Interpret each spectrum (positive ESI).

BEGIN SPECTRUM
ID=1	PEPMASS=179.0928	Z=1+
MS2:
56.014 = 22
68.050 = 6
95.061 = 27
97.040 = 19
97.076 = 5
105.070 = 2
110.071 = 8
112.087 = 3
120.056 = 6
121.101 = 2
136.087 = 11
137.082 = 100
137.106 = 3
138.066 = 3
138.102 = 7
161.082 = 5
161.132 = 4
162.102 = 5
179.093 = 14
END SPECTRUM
By mass alone: 137.082 C6H9N4+, 136.087 C7H10N3+, 120.056 C6H6N3+, 110.071 C5H8N3+, 97.040 C4H5N2O+, 95.061 C5H7N2+, 68.050 C4H6N+. Eluted at 557 s.

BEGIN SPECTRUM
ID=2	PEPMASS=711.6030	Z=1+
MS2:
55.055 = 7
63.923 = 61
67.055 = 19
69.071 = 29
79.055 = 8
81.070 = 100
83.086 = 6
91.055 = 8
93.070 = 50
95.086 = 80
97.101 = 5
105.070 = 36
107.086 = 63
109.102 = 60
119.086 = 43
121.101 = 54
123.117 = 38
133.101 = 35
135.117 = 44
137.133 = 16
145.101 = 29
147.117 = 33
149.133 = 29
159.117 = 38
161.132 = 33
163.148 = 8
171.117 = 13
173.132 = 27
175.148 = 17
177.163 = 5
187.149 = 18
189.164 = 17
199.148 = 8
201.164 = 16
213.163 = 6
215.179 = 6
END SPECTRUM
By mass alone: 173.132 C13H17+, 171.117 C13H15+, 163.148 C12H19+, 161.132 C12H17+, 159.117 C12H15+, 149.133 C11H17+, 147.117 C11H15+, 145.101 C11H13+, 137.133 C10H17+, 135.117 C10H15+, 133.101 C10H13+, 123.117 C9H15+, 119.086 C9H11+, 109.102 C8H13+, 107.086 C8H11+, 105.070 C8H9+, 97.101 C7H13+, 95.086 C7H11+, 93.070 C7H9+, 91.055 C7H7+, 83.086 C6H11+, 81.070 C6H9+, 79.055 C6H7+. Eluted at 557 s.

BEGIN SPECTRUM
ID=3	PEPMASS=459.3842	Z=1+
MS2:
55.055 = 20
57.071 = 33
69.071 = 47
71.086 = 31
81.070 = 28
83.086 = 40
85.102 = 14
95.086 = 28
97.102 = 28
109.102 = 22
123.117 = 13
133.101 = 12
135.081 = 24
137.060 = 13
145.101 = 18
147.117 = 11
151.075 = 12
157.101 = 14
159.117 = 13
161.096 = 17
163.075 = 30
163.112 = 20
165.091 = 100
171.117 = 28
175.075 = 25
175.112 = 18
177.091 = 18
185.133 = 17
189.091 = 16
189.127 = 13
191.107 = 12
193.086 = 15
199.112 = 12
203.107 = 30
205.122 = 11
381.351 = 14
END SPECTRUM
By mass alone: 171.117 C13H15+, 163.112 C11H15O+, 159.117 C12H15+, 157.101 C12H13+, 147.117 C11H15+, 145.101 C11H13+, 135.081 C9H11O+, 133.101 C10H13+, 123.117 C9H15+, 109.102 C8H13+, 97.102 C7H13+, 95.086 C7H11+, 85.102 C6H13+, 83.086 C6H11+, 81.070 C6H9+, 71.086 C5H11+. Eluted at 557 s.

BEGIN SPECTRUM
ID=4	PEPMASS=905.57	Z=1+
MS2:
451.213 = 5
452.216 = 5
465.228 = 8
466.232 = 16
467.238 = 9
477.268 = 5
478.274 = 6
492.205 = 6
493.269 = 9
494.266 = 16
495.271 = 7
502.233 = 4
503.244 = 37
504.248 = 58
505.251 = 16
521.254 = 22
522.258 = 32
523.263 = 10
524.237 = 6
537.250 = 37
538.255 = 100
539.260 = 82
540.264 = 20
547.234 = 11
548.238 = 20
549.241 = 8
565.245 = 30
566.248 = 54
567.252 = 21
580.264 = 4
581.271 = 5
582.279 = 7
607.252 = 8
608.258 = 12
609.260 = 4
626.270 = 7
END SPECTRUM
Likely formula C55H74N4O7 ([M+H]+, ion C55H75N4O7+). The selected precursor is its M+2 isotope peak. Eluted at 559 s.

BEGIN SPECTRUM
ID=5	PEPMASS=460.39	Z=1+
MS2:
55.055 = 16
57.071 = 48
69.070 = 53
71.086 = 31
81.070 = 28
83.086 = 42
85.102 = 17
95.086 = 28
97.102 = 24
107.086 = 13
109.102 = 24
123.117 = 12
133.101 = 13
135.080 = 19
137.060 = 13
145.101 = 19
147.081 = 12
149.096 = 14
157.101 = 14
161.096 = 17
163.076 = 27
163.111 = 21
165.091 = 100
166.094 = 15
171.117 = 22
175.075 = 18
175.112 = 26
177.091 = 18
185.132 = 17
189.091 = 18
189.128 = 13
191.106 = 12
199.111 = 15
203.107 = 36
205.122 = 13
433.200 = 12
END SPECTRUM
By mass alone: 171.117 C13H15+, 157.101 C12H13+, 149.096 C10H13O+, 145.101 C11H13+, 135.080 C9H11O+, 133.101 C10H13+, 123.117 C9H15+, 109.102 C8H13+, 107.086 C8H11+, 97.102 C7H13+, 95.086 C7H11+, 85.102 C6H13+, 83.086 C6H11+, 81.070 C6H9+, 71.086 C5H11+, 69.070 C5H9+. Eluted at 559 s.

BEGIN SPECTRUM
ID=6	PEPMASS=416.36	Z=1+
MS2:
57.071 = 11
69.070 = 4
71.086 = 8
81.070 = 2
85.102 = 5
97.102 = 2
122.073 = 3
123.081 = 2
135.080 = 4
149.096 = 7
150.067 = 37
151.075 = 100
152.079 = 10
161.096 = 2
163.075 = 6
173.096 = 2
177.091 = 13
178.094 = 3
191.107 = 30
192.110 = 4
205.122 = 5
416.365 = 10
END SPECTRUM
By mass alone: 149.096 C10H13O+, 71.086 C5H11+. Eluted at 559 s.

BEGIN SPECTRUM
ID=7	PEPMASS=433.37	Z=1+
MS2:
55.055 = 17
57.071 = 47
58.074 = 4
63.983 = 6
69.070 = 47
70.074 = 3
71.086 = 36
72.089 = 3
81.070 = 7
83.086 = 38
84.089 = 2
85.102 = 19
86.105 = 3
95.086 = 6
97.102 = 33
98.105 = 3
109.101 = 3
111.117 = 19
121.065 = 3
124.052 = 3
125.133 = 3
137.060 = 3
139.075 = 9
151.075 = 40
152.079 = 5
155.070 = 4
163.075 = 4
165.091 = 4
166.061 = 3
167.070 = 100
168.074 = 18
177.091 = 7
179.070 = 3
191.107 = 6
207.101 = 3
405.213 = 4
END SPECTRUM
By mass alone: 111.117 C8H15+, 97.102 C7H13+, 95.086 C7H11+, 85.102 C6H13+, 83.086 C6H11+, 81.070 C6H9+, 71.086 C5H11+, 69.070 C5H9+. Eluted at 559 s.

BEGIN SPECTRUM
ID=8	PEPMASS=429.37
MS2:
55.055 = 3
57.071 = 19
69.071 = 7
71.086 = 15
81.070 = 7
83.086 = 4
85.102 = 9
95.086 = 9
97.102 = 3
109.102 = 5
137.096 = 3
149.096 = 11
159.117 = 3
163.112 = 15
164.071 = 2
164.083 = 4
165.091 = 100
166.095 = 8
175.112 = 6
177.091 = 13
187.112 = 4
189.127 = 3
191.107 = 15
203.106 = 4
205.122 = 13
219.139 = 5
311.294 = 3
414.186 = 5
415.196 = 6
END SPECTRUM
By mass alone: 163.112 C11H15O+, 109.102 C8H13+, 95.086 C7H11+, 85.102 C6H13+, 81.070 C6H9+, 71.086 C5H11+, 69.071 C5H9+. Eluted at 560 s.

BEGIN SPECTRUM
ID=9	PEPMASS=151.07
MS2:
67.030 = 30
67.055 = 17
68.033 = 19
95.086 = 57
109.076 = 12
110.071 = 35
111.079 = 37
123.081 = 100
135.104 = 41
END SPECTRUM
Unknown. Eluted at 560 s.

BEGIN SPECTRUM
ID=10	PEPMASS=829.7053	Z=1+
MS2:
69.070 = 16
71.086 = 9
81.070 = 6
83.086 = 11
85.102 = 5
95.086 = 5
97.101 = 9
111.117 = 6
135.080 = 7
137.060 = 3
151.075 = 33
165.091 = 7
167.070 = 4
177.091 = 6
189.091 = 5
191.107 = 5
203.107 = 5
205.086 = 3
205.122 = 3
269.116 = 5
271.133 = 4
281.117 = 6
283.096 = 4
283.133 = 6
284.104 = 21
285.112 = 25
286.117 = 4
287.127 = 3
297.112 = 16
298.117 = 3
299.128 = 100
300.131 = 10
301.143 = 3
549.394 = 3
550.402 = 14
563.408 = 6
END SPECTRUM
By mass alone: 135.080 C9H11O+, 111.117 C8H15+, 97.101 C7H13+, 95.086 C7H11+, 83.086 C6H11+, 81.070 C6H9+, 71.086 C5H11+, 69.070 C5H9+. Eluted at 560 s.

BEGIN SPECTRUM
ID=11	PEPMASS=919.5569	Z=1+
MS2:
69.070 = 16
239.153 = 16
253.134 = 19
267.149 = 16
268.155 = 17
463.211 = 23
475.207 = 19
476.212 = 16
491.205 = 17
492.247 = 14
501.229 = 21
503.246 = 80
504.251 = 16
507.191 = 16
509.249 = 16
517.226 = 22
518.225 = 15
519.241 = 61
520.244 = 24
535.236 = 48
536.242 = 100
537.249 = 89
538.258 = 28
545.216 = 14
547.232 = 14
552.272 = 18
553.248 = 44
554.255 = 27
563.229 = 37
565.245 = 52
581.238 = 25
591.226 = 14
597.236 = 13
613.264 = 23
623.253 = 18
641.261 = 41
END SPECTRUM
By mass alone: 69.070 C5H9+. Eluted at 560 s.

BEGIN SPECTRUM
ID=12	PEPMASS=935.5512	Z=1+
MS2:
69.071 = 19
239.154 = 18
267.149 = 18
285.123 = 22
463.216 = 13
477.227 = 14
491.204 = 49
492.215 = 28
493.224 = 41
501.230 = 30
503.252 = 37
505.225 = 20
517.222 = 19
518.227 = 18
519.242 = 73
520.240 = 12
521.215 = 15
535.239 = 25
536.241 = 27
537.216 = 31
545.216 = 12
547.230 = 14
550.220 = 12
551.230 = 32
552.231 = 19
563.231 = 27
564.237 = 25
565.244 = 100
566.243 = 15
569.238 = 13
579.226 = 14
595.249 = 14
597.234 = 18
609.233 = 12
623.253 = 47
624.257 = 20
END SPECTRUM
Unassigned. Eluted at 560 s.

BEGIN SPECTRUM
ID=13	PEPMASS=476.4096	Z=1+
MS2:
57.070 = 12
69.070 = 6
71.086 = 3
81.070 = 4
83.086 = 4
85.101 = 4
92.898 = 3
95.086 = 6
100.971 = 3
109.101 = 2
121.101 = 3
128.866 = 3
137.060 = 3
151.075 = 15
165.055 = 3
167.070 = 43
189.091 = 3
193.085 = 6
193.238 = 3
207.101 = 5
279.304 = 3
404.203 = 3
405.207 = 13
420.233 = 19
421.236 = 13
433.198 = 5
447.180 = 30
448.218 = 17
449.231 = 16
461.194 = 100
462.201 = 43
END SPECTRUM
By mass alone: 95.086 C7H11+, 69.070 C5H9+, 57.070 C4H9+. Eluted at 561 s.

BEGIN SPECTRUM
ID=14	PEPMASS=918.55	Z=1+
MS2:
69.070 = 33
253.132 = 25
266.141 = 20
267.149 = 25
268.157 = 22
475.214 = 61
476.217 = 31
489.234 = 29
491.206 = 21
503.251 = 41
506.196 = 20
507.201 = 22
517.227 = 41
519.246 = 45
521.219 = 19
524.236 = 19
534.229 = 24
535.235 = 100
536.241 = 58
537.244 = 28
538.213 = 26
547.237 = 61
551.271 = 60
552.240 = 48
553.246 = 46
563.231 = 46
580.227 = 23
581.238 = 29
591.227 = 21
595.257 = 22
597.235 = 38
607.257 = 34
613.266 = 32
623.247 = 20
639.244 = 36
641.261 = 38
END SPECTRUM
By mass alone: 69.070 C5H9+. Eluted at 563 s.

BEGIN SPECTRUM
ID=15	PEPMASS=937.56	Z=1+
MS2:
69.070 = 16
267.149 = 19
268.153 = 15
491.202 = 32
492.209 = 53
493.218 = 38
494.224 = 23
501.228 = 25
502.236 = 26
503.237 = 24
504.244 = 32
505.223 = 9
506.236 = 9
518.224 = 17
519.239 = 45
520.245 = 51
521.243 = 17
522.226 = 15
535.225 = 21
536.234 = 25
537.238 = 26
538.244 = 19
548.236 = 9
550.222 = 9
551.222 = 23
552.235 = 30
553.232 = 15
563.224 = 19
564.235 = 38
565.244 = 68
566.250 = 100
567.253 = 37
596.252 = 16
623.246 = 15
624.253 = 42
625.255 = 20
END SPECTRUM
Ion formula probably C55H75N4O9+. The selected precursor is its M+2 isotope peak. Eluted at 563 s.

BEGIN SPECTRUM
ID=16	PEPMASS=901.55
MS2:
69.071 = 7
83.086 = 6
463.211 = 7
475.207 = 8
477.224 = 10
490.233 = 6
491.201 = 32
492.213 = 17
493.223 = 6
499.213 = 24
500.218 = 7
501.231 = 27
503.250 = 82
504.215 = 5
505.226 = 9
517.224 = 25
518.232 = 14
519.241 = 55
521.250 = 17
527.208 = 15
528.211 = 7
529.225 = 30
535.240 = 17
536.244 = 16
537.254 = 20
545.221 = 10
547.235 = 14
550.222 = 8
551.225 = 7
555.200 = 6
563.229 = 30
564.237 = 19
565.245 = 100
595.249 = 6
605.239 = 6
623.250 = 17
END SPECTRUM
By mass alone: 83.086 C6H11+, 69.071 C5H9+. Eluted at 564 s.

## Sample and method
Source: Euphorbiaceae
MS platform: Q-Exactive Plus
Preparation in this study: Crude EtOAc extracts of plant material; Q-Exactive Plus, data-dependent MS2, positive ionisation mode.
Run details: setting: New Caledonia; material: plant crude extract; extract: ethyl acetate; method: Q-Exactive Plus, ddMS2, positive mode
Dataset: New Caledonian Euphorbiaceae part1
Repository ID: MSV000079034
